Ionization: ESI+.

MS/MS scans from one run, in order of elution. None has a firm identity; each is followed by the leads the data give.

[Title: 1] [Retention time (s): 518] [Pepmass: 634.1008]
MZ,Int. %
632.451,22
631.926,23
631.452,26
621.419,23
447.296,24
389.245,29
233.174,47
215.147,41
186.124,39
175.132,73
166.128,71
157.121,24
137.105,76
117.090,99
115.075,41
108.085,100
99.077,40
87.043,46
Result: Fragments with one fitting formula: 115.075 C6H11O2+, 87.043 C4H7O2+.

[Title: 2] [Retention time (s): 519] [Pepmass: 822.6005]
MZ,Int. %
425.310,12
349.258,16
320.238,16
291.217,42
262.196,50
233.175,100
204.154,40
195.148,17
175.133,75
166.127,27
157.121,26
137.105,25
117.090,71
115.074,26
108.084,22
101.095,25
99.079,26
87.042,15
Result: Best ion formula, uncertain: C47H85NO8P+. A better scan would help confirm this.

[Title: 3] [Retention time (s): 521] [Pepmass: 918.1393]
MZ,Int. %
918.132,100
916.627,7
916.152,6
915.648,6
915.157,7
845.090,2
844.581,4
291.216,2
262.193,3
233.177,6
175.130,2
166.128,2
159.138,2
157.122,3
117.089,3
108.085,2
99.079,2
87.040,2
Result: Fragments with one fitting formula: 157.122 C9H17O2+.

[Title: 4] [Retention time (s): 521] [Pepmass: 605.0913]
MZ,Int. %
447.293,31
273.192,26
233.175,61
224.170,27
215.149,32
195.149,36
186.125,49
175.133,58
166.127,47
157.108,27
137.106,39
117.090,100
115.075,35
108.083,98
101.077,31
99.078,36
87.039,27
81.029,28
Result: Fragments with one fitting formula: 115.075 C6H11O2+.

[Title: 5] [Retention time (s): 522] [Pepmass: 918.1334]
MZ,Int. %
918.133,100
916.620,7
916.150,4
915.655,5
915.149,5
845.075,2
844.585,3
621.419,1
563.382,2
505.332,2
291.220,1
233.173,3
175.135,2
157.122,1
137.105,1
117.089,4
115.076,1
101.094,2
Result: Fragments with one fitting formula: 157.122 C9H17O2+.

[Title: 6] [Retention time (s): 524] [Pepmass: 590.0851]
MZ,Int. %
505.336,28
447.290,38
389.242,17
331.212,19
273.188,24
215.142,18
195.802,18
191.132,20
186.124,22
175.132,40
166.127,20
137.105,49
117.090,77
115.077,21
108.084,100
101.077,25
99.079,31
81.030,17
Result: No confident match or formula.

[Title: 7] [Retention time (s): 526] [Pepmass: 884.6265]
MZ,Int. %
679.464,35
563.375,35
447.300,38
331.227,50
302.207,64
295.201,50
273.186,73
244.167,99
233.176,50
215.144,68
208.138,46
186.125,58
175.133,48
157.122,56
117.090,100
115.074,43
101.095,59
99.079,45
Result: Fragments with one fitting formula: 157.122 C9H17O2+.

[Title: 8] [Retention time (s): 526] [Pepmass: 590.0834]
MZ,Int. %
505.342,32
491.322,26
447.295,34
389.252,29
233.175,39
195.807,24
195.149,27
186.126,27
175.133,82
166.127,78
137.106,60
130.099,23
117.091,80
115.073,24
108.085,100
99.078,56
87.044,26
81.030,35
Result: Fragments with one fitting formula: 117.091 C6H13O2+, 87.044 C4H7O2+.

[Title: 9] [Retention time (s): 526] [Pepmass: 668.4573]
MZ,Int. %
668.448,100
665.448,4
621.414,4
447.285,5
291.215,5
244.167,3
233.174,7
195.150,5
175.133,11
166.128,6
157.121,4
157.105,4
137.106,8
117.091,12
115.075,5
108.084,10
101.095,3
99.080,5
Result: Fragments with one fitting formula: 115.075 C6H11O2+.

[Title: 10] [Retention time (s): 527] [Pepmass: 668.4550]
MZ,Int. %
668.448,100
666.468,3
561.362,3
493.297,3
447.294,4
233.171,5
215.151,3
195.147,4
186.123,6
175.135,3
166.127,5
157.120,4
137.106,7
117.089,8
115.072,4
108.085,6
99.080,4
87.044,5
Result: Fragments with one fitting formula: 137.106 C8H13N2+, 87.044 C4H7O2+.

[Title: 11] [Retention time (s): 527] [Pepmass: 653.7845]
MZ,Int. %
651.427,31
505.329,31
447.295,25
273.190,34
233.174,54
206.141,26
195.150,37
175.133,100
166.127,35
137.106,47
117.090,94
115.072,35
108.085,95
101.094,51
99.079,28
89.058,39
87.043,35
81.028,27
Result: Fragments with one fitting formula: 87.043 C4H7O2+.

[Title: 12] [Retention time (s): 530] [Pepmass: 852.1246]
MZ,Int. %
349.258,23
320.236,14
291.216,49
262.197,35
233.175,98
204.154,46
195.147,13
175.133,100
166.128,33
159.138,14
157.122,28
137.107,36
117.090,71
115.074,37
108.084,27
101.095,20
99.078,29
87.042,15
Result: Fragments with one fitting formula: 159.138 C9H19O2+, 157.122 C9H17O2+, 137.107 C8H13N2+.

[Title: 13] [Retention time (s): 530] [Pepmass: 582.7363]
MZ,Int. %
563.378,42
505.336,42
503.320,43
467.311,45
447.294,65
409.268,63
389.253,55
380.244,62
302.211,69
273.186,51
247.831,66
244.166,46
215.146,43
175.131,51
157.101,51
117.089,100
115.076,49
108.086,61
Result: Fragments with one fitting formula: 157.101 C12H13+.

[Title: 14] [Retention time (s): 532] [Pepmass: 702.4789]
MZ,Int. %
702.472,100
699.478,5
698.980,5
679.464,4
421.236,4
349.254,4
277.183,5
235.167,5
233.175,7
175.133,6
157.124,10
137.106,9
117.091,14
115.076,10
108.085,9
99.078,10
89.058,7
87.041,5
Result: Fragments with one fitting formula: 137.106 C8H13N2+, 117.091 C6H13O2+, 115.076 C6H11O2+.

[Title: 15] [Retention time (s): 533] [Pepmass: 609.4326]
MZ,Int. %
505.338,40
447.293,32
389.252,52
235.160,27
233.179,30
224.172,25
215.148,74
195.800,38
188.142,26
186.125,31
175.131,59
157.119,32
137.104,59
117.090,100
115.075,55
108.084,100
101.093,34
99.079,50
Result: Unassigned.

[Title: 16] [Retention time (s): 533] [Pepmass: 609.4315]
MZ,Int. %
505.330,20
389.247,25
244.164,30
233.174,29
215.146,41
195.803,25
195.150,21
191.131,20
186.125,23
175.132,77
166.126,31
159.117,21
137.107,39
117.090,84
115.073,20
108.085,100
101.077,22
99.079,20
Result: Fragments with one fitting formula: 159.117 C12H15+, 137.107 C8H13N2+.

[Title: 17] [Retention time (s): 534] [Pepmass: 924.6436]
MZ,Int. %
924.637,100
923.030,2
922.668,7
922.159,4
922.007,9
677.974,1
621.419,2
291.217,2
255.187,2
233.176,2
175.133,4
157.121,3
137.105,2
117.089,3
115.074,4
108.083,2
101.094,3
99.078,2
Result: Unassigned.

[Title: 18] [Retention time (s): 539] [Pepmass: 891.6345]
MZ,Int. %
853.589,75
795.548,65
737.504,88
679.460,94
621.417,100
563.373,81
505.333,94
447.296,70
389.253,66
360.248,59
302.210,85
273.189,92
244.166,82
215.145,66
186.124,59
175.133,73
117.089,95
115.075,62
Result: No confident match or formula.

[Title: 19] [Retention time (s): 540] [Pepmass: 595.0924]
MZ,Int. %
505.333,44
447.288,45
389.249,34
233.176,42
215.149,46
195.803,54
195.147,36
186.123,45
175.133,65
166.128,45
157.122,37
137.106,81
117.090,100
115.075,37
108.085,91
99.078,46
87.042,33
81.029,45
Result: Fragments with one fitting formula: 157.122 C9H17O2+, 115.075 C6H11O2+.

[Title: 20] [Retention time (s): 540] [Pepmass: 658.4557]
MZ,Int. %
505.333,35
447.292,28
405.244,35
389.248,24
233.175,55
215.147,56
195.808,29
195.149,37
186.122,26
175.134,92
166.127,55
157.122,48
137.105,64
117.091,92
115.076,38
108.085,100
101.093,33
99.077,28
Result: Fragments with one fitting formula: 157.122 C9H17O2+, 117.091 C6H13O2+.

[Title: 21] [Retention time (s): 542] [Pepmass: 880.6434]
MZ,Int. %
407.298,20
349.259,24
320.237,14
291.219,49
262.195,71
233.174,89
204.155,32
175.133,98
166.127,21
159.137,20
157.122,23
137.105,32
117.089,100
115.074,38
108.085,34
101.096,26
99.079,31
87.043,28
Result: Fragments with one fitting formula: 157.122 C9H17O2+, 101.096 C6H13O+, 87.043 C4H7O2+.

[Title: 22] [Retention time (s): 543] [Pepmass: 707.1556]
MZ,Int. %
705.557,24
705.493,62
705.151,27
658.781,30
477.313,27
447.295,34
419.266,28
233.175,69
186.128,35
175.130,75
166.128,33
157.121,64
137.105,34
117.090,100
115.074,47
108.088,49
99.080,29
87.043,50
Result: Fragments with one fitting formula: 87.043 C4H7O2+.

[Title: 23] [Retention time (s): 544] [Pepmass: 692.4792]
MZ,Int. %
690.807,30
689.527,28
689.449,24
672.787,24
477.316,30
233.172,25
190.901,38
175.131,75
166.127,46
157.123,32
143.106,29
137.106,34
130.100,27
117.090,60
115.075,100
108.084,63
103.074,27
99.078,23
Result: Fragments with one fitting formula: 157.123 C9H17O2+, 115.075 C6H11O2+.

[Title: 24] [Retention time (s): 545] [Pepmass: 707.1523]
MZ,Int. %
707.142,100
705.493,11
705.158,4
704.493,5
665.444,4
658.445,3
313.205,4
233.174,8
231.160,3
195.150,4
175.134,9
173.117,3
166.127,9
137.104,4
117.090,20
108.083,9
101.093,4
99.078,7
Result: Fragments with one fitting formula: 173.117 C9H17O3+.

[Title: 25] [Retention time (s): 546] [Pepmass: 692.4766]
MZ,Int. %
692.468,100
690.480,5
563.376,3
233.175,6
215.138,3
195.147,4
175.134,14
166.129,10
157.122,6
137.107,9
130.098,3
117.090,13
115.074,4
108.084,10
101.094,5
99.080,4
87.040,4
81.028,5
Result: Fragments with one fitting formula: 157.122 C9H17O2+, 137.107 C8H13N2+, 99.080 C6H11O+.
